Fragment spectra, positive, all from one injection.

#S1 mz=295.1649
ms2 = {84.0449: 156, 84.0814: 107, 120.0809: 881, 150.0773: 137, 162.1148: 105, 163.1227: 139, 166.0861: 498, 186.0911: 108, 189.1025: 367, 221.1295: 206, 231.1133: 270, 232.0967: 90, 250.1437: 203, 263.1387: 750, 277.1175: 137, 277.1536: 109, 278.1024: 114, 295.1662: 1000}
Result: Ion C15H23N2O4+, likely [M+H]+ of C15H22N2O4; structure open. Likely class: Carboxylic acids and derivatives. Estimated probability 0.77. Elutes at 3.1 min.
Annotated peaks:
84.0449: C4H6NO+
84.0814: C5H10N+
120.0809: C8H10N+
150.0773: C5H12NO4+
162.1148: C10H14N2+•
163.1227: C10H15N2+
166.0861: C9H12NO2+
186.0911: C12H12NO+
189.1025: C11H13N2O+
221.1295: C12H17N2O2+ (loss of C3H6O2)
231.1133: C13H15N2O2+ (loss of C2H8O2)
232.0967: C13H14NO3+ (loss of C2H9NO)
250.1437: C14H20NO3+ (loss of CH3NO)
295.1662: precursor

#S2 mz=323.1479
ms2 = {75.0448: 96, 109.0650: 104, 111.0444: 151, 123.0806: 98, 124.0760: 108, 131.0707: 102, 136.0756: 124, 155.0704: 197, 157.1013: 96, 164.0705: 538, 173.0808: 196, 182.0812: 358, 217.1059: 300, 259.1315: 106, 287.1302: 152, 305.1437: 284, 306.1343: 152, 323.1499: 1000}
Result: Ion formula C17H23O6+; adduct and structure open. This scan alone may not settle the call. Estimated probability 0.91. Elutes at 4.3 min.
Candidates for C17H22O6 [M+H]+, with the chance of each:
Tetraneurin A, C=C1C(=O)OC2C1CCC(COC(C)=O)C1(O)CCC(=O)C21C (16%)
CC(=O)OC1C2=C(C)C(=O)CC2C(C)(O)CC2OC(=O)C(C)C21 (3%)
none of these (81%)
Annotated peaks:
75.0448: C3H7O2+
109.0650: C7H9O+
111.0444: C6H7O2+
123.0806: C8H11O+
131.0707: C6H11O3+
155.0704: C8H11O3+
157.1013: C12H13+
173.0808: C8H13O4+
323.1499: precursor

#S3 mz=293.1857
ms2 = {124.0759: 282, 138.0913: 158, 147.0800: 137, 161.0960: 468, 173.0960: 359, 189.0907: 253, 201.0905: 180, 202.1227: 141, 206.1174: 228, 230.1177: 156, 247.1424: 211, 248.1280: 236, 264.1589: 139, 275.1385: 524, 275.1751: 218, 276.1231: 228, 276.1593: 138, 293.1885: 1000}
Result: Tentative composition C16H25N2O3+. Estimated probability 0.79. Elutes at 3.9 min.
Annotated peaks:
124.0759: C7H10NO+
138.0913: C8H12NO+
147.0800: C10H11O+
161.0960: C11H13O+
173.0960: C12H13O+
189.0907: C12H13O2+
202.1227: C13H16NO+ (loss of C3H9NO2)
206.1174: C12H16NO2+ (loss of C4H9NO)
230.1177: C14H16NO2+ (loss of C2H9NO)
248.1280: C14H18NO3+ (loss of C2H7N)
275.1751: C16H23N2O2+ (loss of H2O)
276.1593: C16H22NO3+ (loss of NH3)
293.1885: precursor

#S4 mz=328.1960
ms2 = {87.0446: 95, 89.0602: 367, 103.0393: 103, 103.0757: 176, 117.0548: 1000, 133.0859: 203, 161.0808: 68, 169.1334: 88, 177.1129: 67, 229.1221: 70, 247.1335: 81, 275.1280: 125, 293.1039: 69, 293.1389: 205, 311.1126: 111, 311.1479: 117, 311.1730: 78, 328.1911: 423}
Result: Tentatively COC(=O)COCCOCCOCCOCCOCCO or a related isomer (C13H26O8, [M+NH4]+). Estimated probability 0.52. Elutes at 3.8 min.
Candidates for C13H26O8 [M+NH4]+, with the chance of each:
COC(=O)COCCOCCOCCOCCOCCO (24%)
none of these (76%)
Annotated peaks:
87.0446: C4H7O2+
89.0602: C4H9O2+
103.0393: C4H7O3+
103.0757: C5H11O2+
117.0548: C5H9O3+
133.0859: C6H13O3+
161.0808: C7H13O4+
177.1129: C8H17O4+

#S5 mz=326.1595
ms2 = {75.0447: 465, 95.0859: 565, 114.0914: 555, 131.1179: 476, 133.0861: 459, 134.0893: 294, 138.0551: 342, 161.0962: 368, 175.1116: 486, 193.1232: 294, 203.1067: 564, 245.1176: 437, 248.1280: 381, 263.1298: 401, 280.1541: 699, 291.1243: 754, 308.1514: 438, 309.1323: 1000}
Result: Mass differences fit H2O + NH3 to 291.1243, CH2O2 to 280.1541. Small ions: 161.0962 C11H13O+, 138.0551 C7H8NO2+, 133.0861 C6H13O3+, 131.1179 C6H15N2O+, 114.0914 C6H12NO+, 95.0859 C7H11+, 75.0447 C3H7O2+. Elutes at 4.3 min.

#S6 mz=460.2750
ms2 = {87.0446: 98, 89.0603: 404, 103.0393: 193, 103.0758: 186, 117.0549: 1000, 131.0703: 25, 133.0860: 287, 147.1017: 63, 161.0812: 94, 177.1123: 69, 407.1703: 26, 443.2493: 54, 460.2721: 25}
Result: Likely COC(=O)COCCOCCOCCOCCOCCOCCOCCOCCO (C19H38O11, [M+NH4]+). Likely class: Carboxylic acids and derivatives. Estimated probability 0.72. Elutes at 4.5 min.
Candidates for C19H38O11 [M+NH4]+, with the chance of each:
COC(=O)COCCOCCOCCOCCOCCOCCOCCOCCO (72%)
O=C(O)CCOCCOCCOCCOCCOCCOCCOCCOCCO (5%)
none of these (23%)
Annotated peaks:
87.0446: C4H7O2+
89.0603: C4H9O2+
103.0393: C4H7O3+
103.0758: C5H11O2+
117.0549: C5H9O3+
133.0860: C6H13O3+
147.1017: C7H15O3+
161.0812: C7H13O4+
177.1123: C8H17O4+
443.2493: C19H39O11+ (loss of NH3)
460.2721: precursor

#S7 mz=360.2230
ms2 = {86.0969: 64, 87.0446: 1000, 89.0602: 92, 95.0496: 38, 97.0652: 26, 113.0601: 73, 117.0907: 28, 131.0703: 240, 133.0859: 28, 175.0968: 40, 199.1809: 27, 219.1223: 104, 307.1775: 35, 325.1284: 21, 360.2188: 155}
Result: Tentative composition C14H34NO9+. This ion alone may not settle the call. Estimated probability 0.65. Elutes at 3.0 min.
Annotated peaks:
86.0969: C5H12N+
87.0446: C4H7O2+
89.0602: C4H9O2+
113.0601: C6H9O2+
131.0703: C6H11O3+
175.0968: C8H15O4+

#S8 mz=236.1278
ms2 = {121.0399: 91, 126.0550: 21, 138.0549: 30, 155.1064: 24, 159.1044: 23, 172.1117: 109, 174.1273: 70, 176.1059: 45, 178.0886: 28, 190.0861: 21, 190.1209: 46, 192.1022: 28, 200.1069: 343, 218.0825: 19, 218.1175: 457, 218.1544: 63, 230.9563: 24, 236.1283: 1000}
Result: Ion C13H18NO3+, likely [M+H]+ of C13H17NO3; structure open. Estimated probability 0.90. Elutes at 2.3 min.
Candidates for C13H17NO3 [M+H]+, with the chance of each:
Virosine B, O=C1C=C2CC3C(O)CC2(O1)C1CCCCN31 (8%)
O=C1C=C2CC(O)C3CC2(O1)C1CCCCN31 (4%)
none of these (88%)
Annotated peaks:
126.0550: C6H8NO2+
138.0549: C7H8NO2+ (loss of C6H10O)
155.1064: C9H15O2+ (loss of C4H3NO)
172.1117: C12H14N+ (loss of CH2O2 + H2O)
174.1273: C12H16N+ (loss of CH2O3)
190.0861: C11H12NO2+ (loss of C2H6O)
192.1022: C11H14NO2+ (loss of C2H4O)
200.1069: C13H14NO+ (loss of 2 H2O)
218.1175: C13H16NO2+ (loss of H2O)
236.1283: precursor

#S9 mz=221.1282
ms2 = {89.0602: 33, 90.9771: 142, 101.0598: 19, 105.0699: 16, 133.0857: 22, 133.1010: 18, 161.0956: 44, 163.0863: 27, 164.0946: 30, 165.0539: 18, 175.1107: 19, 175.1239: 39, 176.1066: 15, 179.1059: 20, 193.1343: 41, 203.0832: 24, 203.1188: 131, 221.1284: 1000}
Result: Tentative composition C12H17N2O2+. Estimated probability 0.87. Elutes at 2.4 min.
Annotated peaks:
101.0598: C5H9O2+
105.0699: C8H9+
133.1010: C10H13+ (loss of C2H4N2O2)
161.0956: C11H13O+ (loss of CH4N2O)
163.0863: C9H11N2O+ (loss of C3H6O)
164.0946: C9H12N2O+•
175.1239: C11H15N2+ (loss of CH2O2)
176.1066: C11H14NO+ (loss of CH3NO)
193.1343: C11H17N2O+ (loss of CO)
203.1188: C12H15N2O+ (loss of H2O)
221.1284: precursor

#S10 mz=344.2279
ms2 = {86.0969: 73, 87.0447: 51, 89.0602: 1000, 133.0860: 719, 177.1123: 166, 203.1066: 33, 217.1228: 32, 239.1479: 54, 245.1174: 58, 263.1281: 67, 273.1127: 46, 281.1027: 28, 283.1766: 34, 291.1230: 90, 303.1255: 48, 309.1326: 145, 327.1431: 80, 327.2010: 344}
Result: Likely heptaethylene glycol, OCCOCCOCCOCCOCCOCCOCCO or a close isomer (C14H30O8, [M+NH4]+). Estimated probability 0.87. Elutes at 3.5 min.
Candidates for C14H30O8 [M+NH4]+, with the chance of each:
heptaethylene glycol, OCCOCCOCCOCCOCCOCCOCCO (14%)
none of these (86%)
Annotated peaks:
87.0447: C4H7O2+
89.0602: C4H9O2+
133.0860: C6H13O3+
177.1123: C8H17O4+

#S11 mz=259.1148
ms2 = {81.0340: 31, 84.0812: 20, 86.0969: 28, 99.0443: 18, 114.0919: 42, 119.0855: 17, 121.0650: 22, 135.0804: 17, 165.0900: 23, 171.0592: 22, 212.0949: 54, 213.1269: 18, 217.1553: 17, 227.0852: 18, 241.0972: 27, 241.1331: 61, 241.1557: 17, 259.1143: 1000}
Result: Small ions: 135.0804 C9H11O+, 121.0650 C8H9O+, 119.0855 C9H11+, 81.0340 C5H5O+. Elutes at 3.0 min.

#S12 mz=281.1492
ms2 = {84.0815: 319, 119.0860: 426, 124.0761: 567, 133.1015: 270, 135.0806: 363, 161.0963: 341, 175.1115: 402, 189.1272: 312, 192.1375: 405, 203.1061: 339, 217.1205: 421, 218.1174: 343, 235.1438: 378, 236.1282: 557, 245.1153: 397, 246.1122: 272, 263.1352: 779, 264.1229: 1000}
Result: Mass differences fit NH3 to 264.1229, H2O + NH3 to 246.1122, CH3NO to 236.1282, CH2O2 to 235.1438. Small ions: 135.0806 C9H11O+, 133.1015 C10H13+, 124.0761 C7H10NO+, 119.0860 C9H11+, 84.0815 C5H10N+. Elutes at 3.9 min.

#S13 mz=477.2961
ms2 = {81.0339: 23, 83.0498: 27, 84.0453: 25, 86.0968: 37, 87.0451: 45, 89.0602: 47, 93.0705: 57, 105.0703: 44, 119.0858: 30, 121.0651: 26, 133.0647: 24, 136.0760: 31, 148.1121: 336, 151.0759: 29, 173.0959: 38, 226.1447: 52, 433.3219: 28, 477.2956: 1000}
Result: Small ions: 151.0759 C9H11O2+, 148.1121 C10H14N+, 136.0760 C8H10NO+, 133.0647 C9H9O+, 121.0651 C8H9O+, 119.0858 C9H11+, 105.0703 C8H9+, 93.0705 C7H9+, 89.0602 C4H9O2+, 86.0968 C5H12N+, 83.0498 C5H7O+, 81.0339 C5H5O+. Formula candidates: C26H41N2O6+ (73% of fragment height). Elutes at 3.7 min.

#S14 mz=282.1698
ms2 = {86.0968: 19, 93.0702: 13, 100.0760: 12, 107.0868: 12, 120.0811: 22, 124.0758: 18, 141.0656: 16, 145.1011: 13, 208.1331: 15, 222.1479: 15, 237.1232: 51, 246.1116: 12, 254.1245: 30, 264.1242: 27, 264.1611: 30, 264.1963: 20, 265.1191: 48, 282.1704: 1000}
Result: Ion formula C15H24NO4+; adduct and structure open. Estimated probability 0.97. Elutes at 2.7 min.
Candidates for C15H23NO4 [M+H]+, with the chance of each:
11-azaartemisinin, CC1CCC2C(C)C(O)=NC3OC4(C)CCC1C32OO4 (10%)
Cycloheximide, CC1CC(C)C(=O)C(C(O)CC2CC(=O)NC(=O)C2)C1 (3%)
none of these (87%)
Annotated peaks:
86.0968: C5H12N+
93.0702: C7H9+
100.0760: C5H10NO+
107.0868: C8H11+
120.0811: C8H10N+
124.0758: C7H10NO+
145.1011: C11H13+
208.1331: C12H18NO2+ (loss of C3H6O2)
282.1704: precursor

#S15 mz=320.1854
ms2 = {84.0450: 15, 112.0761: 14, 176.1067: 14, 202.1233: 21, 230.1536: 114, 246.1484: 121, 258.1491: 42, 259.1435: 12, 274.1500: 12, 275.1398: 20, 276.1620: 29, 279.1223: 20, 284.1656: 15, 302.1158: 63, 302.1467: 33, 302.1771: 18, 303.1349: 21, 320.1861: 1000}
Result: Ion formula C18H26NO4+; adduct and structure open. Elutes at 2.8 min.

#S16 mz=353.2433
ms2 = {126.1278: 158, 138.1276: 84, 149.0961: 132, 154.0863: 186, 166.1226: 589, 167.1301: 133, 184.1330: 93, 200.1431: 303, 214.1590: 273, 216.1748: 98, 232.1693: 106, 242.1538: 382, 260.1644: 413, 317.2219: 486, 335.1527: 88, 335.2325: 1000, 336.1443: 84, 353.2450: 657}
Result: Ion formula C19H33N2O4+; adduct and structure open. Estimated probability 0.99. Elutes at 4.3 min.
Annotated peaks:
126.1278: C8H16N+
138.1276: C9H16N+
149.0961: C10H13O+
154.0863: C8H12NO2+
166.1226: C10H16NO+
184.1330: C10H18NO2+
216.1748: C15H22N+
232.1693: C15H22NO+
242.1538: C16H20NO+
260.1644: C16H22NO2+ (loss of C3H11NO2)
353.2450: precursor

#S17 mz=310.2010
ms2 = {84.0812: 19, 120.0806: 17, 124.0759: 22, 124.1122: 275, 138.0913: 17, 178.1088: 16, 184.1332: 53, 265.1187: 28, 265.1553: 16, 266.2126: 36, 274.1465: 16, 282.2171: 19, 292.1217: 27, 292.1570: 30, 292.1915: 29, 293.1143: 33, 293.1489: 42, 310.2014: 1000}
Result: Tentative composition C17H28NO4+. Estimated probability 0.79. Elutes at 2.8 min.
Annotated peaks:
84.0812: C5H10N+
120.0806: C8H10N+
124.0759: C7H10NO+
124.1122: C8H14N+
138.0913: C8H12NO+
178.1088: C7H16NO4+
184.1332: C10H18NO2+
266.2126: C16H28NO2+ (loss of CO2)
292.1915: C17H26NO3+ (loss of H2O)
310.2014: precursor

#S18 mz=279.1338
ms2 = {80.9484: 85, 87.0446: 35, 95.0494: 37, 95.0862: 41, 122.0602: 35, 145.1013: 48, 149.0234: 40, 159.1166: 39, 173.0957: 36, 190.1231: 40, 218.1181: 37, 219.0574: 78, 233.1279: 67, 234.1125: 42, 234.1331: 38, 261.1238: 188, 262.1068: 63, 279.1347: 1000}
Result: Tentative composition C14H19N2O4+. Estimated probability 0.60. Elutes at 2.3 min.
Candidates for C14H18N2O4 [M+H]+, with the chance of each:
C=CCC1(C(C)C#CC(C)O)C(=O)NC(=O)N(C)C1=O (18%)
none of these (82%)
Annotated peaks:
87.0446: C4H7O2+
95.0494: C6H7O+
95.0862: C7H11+
122.0602: C7H8NO+
145.1013: C11H13+
149.0234: C8H5O3+
159.1166: C12H15+
173.0957: C12H13O+
190.1231: C12H16NO+ (loss of C2H3NO3)
218.1181: C13H16NO2+ (loss of CH3NO2)
234.1125: C13H16NO3+ (loss of CH3NO)
261.1238: C14H17N2O3+ (loss of H2O)
279.1347: precursor

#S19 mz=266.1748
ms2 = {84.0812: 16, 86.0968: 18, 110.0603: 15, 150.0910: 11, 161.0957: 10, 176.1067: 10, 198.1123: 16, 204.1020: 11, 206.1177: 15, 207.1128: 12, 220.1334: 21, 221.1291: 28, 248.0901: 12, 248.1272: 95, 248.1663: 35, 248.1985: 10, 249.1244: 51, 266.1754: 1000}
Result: Tentative composition C15H24NO3+. Elutes at 2.7 min.

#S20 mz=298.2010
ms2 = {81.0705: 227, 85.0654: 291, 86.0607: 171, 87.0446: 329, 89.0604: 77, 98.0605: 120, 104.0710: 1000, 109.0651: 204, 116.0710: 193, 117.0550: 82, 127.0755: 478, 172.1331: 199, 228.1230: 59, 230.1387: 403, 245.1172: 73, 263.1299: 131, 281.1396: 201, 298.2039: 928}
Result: Mass differences fit C5H8 to 230.1387. Formula candidates: C16H28NO4+ (82% of fragment height). Under C16H28NO4+: fragments: 230.1387 C11H20NO4+, 228.1230 C11H18NO4+, 172.1331 C9H18NO2+, 127.0755 C7H11O2+, 117.0550 C5H9O3+, 116.0710 C5H10NO2+, 109.0651 C7H9O+, 104.0710 C4H10NO2+, 98.0605 C5H8NO+, 87.0446 C4H7O2+, 86.0607 C4H8NO+, 85.0654 C5H9O+, 81.0705 C6H9+. Elutes at 4.2 min.

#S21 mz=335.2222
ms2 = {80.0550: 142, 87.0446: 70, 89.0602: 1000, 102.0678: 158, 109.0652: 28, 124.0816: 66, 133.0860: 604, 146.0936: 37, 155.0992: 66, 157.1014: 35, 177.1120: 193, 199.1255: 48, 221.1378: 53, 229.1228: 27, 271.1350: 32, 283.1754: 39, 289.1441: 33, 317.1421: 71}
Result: Ion C20H31O4+, likely [M+H]+ of C20H30O4; structure open. Estimated probability 0.76. Elutes at 4.7 min.
Candidates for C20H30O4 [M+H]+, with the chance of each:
Prostaglandin J2, CCCCCC(O)C=CC1C(=O)C=CC1CC=CCCCC(=O)O (27%)
none of these (73%)
Annotated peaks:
87.0446: C4H7O2+

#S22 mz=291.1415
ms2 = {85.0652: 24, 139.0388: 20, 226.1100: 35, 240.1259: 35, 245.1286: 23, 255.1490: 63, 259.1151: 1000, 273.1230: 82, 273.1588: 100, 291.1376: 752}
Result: Likely calcium adduct ion: CaC11H27N2O2S+. Estimated probability 0.51. Elutes at 2.6 min.

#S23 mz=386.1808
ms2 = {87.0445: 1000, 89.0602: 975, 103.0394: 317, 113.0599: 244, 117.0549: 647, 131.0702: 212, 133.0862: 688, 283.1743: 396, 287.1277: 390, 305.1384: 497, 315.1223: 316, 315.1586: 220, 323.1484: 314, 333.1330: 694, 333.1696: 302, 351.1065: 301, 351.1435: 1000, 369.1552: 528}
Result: Mass differences fit NH3 to 369.1552. Small ions: 133.0862 C6H13O3+, 131.0702 C6H11O3+, 117.0549 C5H9O3+, 113.0599 C6H9O2+, 103.0394 C4H7O3+, 89.0602 C4H9O2+, 87.0445 C4H7O2+. Elutes at 4.1 min.

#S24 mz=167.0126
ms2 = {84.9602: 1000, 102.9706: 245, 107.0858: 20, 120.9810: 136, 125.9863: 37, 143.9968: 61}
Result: Reads as inorganic or metal-containing ion. Estimated probability 0.80. Elutes at 3.3 min.

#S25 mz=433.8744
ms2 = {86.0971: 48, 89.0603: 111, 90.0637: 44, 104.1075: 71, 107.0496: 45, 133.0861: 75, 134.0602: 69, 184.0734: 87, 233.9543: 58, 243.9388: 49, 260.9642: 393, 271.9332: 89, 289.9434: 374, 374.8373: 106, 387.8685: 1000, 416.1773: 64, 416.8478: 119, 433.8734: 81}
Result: Reads as inorganic or metal-containing ion. Estimated probability 0.80. Elutes at 3.7 min.

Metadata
Source given for the study: environmental samples
MS platform: Q Exactive
Study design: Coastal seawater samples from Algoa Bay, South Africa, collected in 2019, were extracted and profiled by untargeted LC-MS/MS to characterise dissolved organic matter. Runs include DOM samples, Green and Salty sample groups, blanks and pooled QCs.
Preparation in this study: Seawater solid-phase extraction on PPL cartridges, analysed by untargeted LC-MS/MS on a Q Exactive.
Extract: PPL solid-phase extraction
Material: coastal sea water DOM
Study: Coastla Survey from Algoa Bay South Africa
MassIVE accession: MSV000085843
